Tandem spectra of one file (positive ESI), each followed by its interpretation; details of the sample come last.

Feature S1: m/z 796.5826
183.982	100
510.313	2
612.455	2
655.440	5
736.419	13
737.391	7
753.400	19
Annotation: The ion is C45H83NO8P+. Much of the strong signal is not assigned to this ion. Retention time: 19.8 min.

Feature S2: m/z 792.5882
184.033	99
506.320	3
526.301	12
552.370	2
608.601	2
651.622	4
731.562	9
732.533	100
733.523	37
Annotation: A weak lead: PC 38:4, C46H84NO8P, [M+H-H2O]+. Retention time: 19.9 min.

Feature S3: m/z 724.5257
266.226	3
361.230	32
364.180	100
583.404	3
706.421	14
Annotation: Tentative composition C41H75NO7P+. Likely class: Glycerophospholipids. A better scan would help confirm this. (p = 0.80). Retention time: 20.1 min.

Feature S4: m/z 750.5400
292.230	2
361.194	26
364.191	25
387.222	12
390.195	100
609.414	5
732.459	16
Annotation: Tentative composition C43H77NO7P+. A better scan would help confirm this. (p = 0.80). Retention time: 20.3 min.
Annotated peaks: 361.194 = C28H25+; 364.191 = C23H26NO3+; 390.195 = C22H31O4P+•

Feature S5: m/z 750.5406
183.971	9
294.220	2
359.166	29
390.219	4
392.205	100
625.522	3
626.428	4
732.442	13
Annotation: Tentative composition C43H77NO7P+. Retention time: 20.8 min.

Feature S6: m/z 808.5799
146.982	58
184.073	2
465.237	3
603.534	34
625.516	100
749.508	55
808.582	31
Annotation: Tentative composition C44H84NNaO8P+. Likely class: Glycerophospholipids. (p = 0.64). Retention time: 20.8 min.
Annotated peaks: 146.982 = C2H5NaO4P+; 603.534 = C39H71O4+; 749.508 = C41H75NaO8P+ (loss of C3H9N); 808.582 = C44H84NNaO8P+ (precursor)

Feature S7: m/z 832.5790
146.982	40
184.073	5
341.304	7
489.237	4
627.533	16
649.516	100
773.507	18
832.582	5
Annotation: A weak lead: PC 38:4, C46H84NO8P, [M+Na]+. (p = 0.50). Retention time: 20.8 min.
Annotated peaks: 146.982 = C2H5NaO4P+; 341.304 = C21H41O3+; 773.507 = C43H75NaO8P+ (loss of C3H9N); 832.582 = C46H84NNaO8P+ (precursor)

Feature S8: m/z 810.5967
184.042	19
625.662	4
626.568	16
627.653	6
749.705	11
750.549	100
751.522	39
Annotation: Tentative composition C46H85NO8P+. A better scan would help confirm this. Retention time: 20.9 min.

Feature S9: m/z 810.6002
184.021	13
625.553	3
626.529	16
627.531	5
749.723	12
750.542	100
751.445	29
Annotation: A weak lead: PC 38:4, C46H84NO8P, [M+H]+. (p = 0.62). Retention time: 21.0 min.
Annotated peaks: 626.529 = C44H68NO+ (loss of C2H17O7P); 750.542 = C43H77NO7P+ (loss of C3H8O)

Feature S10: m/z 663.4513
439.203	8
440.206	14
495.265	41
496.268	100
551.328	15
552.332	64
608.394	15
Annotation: Likely Tris(2,4-di-tert-butylphenyl)phosphate, CC(C)(C)c1ccc(OP(=O)(Oc2ccc(C(C)(C)C)cc2C(C)(C)C)Oc2ccc(C(C)(C)C)cc2C(C)(C)C)c(C(C)(C)C)c1 (C42H63O4P, [M+H]+). Retention time: 21.0 min.

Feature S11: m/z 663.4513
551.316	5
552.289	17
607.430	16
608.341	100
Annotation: The ion is C42H64O4P+. A better scan would help confirm this. Much of the strong signal is not assigned to this ion. Retention time: 21.0 min.

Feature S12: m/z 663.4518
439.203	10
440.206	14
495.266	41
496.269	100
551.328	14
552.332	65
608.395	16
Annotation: Likely Tris(2,4-di-tert-butylphenyl)phosphate, CC(C)(C)c1ccc(OP(=O)(Oc2ccc(C(C)(C)C)cc2C(C)(C)C)Oc2ccc(C(C)(C)C)cc2C(C)(C)C)c(C(C)(C)C)c1 (C42H63O4P, [M+H]+). Retention time: 21.2 min.

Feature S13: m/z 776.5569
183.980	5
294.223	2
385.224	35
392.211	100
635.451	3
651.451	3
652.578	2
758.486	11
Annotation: Probably PE 40:5, C45H80NO8P, as [M+H-H2O]+. (p = 0.72). Retention time: 21.4 min.
Annotated peaks: 385.224 = C23H31NO4+•; 392.211 = C22H33O4P+•

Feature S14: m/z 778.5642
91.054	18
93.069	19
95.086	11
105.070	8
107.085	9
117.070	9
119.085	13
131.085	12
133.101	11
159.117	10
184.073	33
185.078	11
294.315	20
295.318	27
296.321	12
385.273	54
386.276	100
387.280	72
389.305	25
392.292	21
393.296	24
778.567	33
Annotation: By mass alone: 159.117 C12H15+, 133.101 C10H13+, 131.085 C10H11+, 119.085 C9H11+, 117.070 C9H9+, 107.085 C8H11+, 105.070 C8H9+, 95.086 C7H11+, 93.069 C7H9+, 91.054 C7H7+. Commonly read as 91.054 (benzyl or tropylium), though other structures fit. No formula scored well. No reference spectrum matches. Retention time: 21.4 min.

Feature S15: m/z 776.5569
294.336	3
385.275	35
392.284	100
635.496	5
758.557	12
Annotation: Tentative composition C45H79NO7P+. Likely class: Glycerophospholipids. (p = 0.85). Retention time: 21.5 min.
Annotated peaks: 385.275 = C28H35N+•

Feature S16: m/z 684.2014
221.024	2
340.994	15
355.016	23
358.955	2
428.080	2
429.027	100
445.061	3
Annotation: Reads as siloxane background ion. A better scan would help confirm this. (p = 0.93). Retention time: 21.7 min.

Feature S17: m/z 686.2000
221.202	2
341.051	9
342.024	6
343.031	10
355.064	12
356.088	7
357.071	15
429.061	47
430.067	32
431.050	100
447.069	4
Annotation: Reads as siloxane background ion. A better scan would help confirm this. (p = 0.93). Retention time: 21.7 min.

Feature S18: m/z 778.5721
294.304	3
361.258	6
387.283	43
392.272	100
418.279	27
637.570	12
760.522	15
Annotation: Tentative composition C45H81NO7P+. A better scan would help confirm this. (p = 0.79). Retention time: 21.8 min.

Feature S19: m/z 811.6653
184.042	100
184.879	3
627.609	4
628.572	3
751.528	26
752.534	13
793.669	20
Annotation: Tentative composition C45H93N2NaO6P+. A better scan would help confirm this. Retention time: 22.1 min.

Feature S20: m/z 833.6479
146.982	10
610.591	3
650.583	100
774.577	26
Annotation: Likely formula C47H91N2O6P ([M+Na]+, ion C47H91N2NaO6P+). Likely class: Sphingolipids. (p = 0.82). Retention time: 22.2 min.
Annotated peaks: 146.982 = C2H5NaO4P+; 774.577 = C44H82NNaO6P+ (loss of C3H9N)

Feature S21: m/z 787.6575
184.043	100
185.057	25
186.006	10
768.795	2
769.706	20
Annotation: Tentative composition C45H90N2O6P+. The selected precursor is its M+2 isotope peak. (p = 0.51). Retention time: 22.2 min.

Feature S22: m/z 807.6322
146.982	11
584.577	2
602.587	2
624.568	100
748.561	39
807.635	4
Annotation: A weak lead: SM 40:2;O2, C45H89N2O6P, [M+Na]+. (p = 0.51). Retention time: 22.3 min.
Annotated peaks: 146.982 = C2H5NaO4P+; 748.561 = C42H80NNaO6P+ (loss of C3H9N); 807.635 = C45H89N2NaO6P+ (precursor)

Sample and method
Organism or sample type: Homo sapiens
Mass spectrometer: LTQ Velos ETD
This injection: method: LC-MS/MS lipidomics positive mode; material: blood plasma; clinical group: undiagnosed disease network participant (proband or relative)
Project: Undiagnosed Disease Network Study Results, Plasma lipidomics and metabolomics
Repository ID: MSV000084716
